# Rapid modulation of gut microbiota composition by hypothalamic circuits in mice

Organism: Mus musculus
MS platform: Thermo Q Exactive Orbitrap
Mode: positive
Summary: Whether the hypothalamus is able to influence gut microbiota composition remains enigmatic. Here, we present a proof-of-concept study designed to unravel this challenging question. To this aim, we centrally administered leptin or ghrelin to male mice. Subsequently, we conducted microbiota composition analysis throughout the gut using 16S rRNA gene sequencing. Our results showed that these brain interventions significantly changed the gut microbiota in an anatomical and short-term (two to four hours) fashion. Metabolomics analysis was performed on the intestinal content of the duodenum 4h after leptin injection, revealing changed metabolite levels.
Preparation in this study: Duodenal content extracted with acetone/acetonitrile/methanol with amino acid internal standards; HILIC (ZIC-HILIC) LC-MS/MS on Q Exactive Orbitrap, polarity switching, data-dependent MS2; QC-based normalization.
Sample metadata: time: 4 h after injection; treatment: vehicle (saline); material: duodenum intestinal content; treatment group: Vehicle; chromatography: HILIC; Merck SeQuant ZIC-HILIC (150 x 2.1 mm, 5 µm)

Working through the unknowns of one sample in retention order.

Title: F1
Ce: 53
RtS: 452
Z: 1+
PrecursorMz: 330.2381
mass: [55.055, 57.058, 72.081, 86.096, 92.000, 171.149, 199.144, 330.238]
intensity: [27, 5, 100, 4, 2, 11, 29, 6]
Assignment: Tentatively Val-Val-Ile, CCC(C)C(NC(=O)C(NC(=O)C(N)C(C)C)C(C)C)C(=O)O or a related isomer (C16H31N3O4, [M+H]+).
Structure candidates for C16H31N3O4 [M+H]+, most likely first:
  0.21 Val-Val-Ile, CCC(C)C(NC(=O)C(NC(=O)C(N)C(C)C)C(C)C)C(=O)O
  0.13 Val-Ile-Val, CCC(C)C(NC(=O)C(N)C(C)C)C(=O)NC(C(=O)O)C(C)C
  0.66 none of these

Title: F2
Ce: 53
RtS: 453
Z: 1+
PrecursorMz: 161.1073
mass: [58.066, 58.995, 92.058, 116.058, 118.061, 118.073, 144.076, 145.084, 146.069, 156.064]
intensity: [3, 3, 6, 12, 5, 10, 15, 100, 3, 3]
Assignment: Composition C10H13N2+; not identified further. A better scan would help confirm this. Much of the strong signal is not assigned to this ion.

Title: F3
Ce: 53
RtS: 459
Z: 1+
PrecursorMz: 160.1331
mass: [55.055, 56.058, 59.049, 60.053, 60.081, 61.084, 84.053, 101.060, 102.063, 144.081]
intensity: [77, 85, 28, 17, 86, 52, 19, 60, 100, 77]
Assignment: Neutral losses: C3H9N to 101.060. Composition C8H18NO2+; not identified further. Much of the strong signal is not assigned to this ion.

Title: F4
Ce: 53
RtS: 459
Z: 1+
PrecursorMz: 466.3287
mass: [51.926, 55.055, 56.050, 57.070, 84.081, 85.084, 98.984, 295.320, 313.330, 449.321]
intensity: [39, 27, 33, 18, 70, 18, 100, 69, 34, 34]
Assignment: Probably LPE O-18:1, C23H48NO6P, as [M+H]+. A better scan would help confirm this.

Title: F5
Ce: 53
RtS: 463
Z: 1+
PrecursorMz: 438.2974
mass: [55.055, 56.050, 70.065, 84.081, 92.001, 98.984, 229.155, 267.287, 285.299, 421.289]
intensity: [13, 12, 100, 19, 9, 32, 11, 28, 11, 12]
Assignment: C21H45NO6P+; most likely C21H44NO6P as [M+H]+. No structure assigned. Class: Glycerophospholipids. A better scan would help confirm this.
Structure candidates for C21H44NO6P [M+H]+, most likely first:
  0.06 CCCCCCCCCCCCCCC=CNCCOP(=O)(O)OCC(O)CO (in silico)
  0.05 CCCCCCCCCCCCCCC=COCC(CO)OP(=O)(O)OCCN
  0.89 none of these

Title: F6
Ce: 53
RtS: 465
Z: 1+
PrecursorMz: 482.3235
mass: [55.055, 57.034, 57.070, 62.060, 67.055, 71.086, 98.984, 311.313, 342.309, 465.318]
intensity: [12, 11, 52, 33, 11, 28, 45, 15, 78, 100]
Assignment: Composition C23H49NO7P+; not identified further.

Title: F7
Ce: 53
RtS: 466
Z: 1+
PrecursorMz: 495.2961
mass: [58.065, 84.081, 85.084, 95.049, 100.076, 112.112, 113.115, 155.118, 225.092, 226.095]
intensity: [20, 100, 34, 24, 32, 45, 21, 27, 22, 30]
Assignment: C28H39N4O4+; most likely C28H38N4O4 as [M+H]+. No structure assigned.

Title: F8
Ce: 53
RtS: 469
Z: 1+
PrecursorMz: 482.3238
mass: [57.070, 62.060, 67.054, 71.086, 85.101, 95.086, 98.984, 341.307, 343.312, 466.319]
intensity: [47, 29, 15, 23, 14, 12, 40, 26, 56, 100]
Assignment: Composition C23H49NO7P+; not identified further.
